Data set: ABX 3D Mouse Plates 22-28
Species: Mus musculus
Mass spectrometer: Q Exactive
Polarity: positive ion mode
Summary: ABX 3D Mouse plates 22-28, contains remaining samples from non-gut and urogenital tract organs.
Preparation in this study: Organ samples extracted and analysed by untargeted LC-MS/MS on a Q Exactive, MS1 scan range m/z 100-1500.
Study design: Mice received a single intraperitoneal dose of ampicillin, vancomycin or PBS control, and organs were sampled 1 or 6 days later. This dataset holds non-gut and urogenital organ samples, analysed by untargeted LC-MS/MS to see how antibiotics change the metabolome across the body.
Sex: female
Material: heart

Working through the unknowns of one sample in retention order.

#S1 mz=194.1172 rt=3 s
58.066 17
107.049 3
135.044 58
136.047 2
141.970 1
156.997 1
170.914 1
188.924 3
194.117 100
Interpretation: Tentatively (4-carboxyphenyl)methyl-trimethylazanium, C[N+](C)(C)Cc1ccc(C(=O)O)cc1 (C11H16NO2, [M]+). (p = 0.58).
Peak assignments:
  m/z 194.117 C11H16NO2+ precursor
  m/z 135.044 C8H7O2+ (C3H9N lost)
  m/z 107.049 C7H7O+ (C4H9NO lost)
  m/z 58.066 C3H8N+
Possible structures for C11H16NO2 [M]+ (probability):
  (4-carboxyphenyl)methyl-trimethylazanium, C[N+](C)(C)Cc1ccc(C(=O)O)cc1 (58%)
  (3-carboxyphenyl)methyl-trimethylazanium, C[N+](C)(C)Cc1cccc(C(=O)O)c1 (6%)
  other (36%)

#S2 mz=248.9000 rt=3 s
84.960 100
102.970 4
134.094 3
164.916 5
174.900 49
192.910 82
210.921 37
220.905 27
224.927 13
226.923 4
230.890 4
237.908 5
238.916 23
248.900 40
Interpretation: Likely inorganic or metal-containing ion. (p = 0.80)

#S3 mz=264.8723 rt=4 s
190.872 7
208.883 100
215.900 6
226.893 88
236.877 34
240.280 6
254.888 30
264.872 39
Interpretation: Likely inorganic or metal-containing ion. (p = 0.80)

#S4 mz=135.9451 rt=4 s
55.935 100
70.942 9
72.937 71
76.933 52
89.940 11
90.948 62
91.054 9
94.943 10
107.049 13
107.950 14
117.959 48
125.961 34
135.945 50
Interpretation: Likely inorganic or metal-containing ion. (p = 0.80)

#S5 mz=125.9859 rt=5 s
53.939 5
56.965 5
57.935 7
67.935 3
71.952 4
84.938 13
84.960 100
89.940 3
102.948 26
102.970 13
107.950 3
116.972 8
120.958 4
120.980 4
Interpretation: Likely inorganic or metal-containing ion. (p = 0.80)

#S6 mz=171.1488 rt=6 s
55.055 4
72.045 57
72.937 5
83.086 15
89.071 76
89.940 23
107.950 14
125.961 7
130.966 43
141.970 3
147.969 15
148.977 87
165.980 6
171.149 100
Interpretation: Tentative composition C9H19N2O+.

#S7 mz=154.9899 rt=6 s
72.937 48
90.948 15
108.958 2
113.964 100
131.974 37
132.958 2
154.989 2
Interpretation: Likely inorganic or metal-containing ion. (p = 0.80)

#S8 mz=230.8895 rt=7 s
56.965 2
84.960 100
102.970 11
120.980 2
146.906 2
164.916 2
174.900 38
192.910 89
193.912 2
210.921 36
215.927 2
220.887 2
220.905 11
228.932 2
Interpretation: Likely inorganic or metal-containing ion. (p = 0.80)

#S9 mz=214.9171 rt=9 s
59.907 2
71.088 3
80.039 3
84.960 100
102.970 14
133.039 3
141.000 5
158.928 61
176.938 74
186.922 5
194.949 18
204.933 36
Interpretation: Likely inorganic or metal-containing ion. (p = 0.80)

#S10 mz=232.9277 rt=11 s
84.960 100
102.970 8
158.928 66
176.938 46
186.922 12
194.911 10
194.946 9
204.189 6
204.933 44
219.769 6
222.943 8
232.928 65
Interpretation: Likely inorganic or metal-containing ion. (p = 0.80)

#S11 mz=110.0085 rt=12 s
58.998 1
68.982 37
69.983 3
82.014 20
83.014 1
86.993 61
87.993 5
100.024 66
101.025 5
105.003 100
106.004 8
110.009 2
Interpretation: Likely magnesium adduct ion: MgC3H4NO2+. (p = 0.96)

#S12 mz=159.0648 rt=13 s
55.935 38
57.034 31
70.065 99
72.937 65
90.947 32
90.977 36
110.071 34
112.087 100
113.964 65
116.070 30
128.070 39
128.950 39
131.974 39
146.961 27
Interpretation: Low-mass fragments fit 110.071 C5H8N3+, 57.034 C3H5O+. Commonly read as 110.071 (histidine immonium), though other structures fit. No confident formula. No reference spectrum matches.

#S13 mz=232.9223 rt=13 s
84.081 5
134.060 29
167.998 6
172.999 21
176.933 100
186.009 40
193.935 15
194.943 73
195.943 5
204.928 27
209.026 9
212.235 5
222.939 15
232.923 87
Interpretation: Likely inorganic or metal-containing ion. A better scan would help confirm this. (p = 0.78)

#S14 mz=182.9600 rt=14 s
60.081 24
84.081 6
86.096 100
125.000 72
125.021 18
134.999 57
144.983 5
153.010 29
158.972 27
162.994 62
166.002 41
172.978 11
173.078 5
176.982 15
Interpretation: Likely inorganic or metal-containing ion. A better scan would help confirm this. (p = 0.65)

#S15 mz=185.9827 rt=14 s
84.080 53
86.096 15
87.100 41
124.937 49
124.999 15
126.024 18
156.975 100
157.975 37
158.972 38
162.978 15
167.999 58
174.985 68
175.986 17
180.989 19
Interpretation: Likely inorganic or metal-containing ion. A better scan would help confirm this. (p = 0.78)

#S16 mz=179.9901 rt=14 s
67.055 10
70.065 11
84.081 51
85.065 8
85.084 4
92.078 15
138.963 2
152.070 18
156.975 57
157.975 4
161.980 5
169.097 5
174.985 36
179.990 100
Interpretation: Likely inorganic or metal-containing ion. A better scan would help confirm this. (p = 0.78)

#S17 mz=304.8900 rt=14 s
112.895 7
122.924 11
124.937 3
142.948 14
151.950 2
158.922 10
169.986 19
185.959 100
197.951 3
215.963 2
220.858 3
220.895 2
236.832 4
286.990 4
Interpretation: Likely inorganic or metal-containing ion. (p = 0.80)

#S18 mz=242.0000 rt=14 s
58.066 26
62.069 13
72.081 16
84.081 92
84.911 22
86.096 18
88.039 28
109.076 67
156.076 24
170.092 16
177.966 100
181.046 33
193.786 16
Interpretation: No confident formula. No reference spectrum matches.

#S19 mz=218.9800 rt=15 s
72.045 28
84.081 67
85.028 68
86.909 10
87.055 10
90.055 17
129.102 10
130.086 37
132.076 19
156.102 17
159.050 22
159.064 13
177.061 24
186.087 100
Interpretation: Likely inorganic or metal-containing ion. A better scan would help confirm this. (p = 0.76)

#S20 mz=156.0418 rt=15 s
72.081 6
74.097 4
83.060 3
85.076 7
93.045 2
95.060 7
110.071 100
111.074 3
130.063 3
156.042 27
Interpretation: Likely inorganic or metal-containing ion. A better scan would help confirm this. (p = 0.78)

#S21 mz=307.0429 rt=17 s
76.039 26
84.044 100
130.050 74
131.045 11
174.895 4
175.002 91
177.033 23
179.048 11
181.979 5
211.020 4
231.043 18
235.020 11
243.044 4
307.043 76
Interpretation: Precursor loses C5H8O4 to 175.002. Low-mass fragments fit 130.050 C5H8NO3+, 84.044 C4H6NO+, 76.039 C2H6NO2+. Commonly read as 84.044 (glutamate or glutamine fragment), though other structures fit. Formula candidates: C8H12N4O7P+ (score 0.43, explains 64%). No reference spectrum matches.

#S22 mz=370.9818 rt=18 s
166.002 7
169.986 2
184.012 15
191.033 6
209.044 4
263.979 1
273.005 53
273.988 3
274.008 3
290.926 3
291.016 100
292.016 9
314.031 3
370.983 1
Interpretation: Likely inorganic or metal-containing ion. A better scan would help confirm this. (p = 0.78)

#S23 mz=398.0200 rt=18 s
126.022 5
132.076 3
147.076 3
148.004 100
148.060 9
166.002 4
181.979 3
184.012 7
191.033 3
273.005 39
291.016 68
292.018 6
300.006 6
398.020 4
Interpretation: Formula candidates: C15H13ClN3O6S+ (score 0.11, explains 93%). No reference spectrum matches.

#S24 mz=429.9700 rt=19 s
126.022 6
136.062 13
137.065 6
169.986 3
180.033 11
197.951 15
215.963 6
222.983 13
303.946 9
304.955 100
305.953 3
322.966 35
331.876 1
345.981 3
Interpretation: Likely inorganic or metal-containing ion. (p = 0.80)

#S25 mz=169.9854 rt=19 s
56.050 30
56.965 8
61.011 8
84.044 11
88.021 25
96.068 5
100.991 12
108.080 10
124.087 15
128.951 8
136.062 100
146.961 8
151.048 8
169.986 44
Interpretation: Likely inorganic or metal-containing ion. A better scan would help confirm this. (p = 0.78)

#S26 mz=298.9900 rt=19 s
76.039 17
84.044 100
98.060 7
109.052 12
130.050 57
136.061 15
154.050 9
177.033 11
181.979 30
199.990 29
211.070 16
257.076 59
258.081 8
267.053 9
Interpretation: Low-mass fragments fit 98.060 C5H8NO+, 84.044 C4H6NO+, 76.039 C2H6NO2+. Commonly read as 84.044 (glutamate or glutamine fragment), though other structures fit. No confident formula. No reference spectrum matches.

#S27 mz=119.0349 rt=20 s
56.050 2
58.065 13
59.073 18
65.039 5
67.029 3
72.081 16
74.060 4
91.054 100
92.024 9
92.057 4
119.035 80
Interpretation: The ion is C5H3N4+. This ion alone may not settle the call.

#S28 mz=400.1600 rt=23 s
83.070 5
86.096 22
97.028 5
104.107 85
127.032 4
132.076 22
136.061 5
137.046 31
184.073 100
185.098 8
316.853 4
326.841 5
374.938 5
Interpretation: Low-mass fragments fit 137.046 C5H5N4O+, 136.061 C5H6N5+, 104.107 C5H14NO+, 86.096 C5H12N+. Commonly read as 104.107 (choline), though other structures fit. No confident formula. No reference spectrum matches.

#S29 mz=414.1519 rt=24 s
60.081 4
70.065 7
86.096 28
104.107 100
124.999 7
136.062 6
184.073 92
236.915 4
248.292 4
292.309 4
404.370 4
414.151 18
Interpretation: Tentative composition C15H29NO10P+. Likely class: Glycerophospholipids. (p = 0.76).
Peak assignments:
  m/z 414.151 C15H29NO10P+ precursor
  m/z 184.073 C5H15NO4P+
  m/z 124.999 C2H6O4P+
  m/z 104.107 C5H14NO+
  m/z 86.096 C5H12N+
  m/z 70.065 C4H8N+
  m/z 60.081 C3H10N+
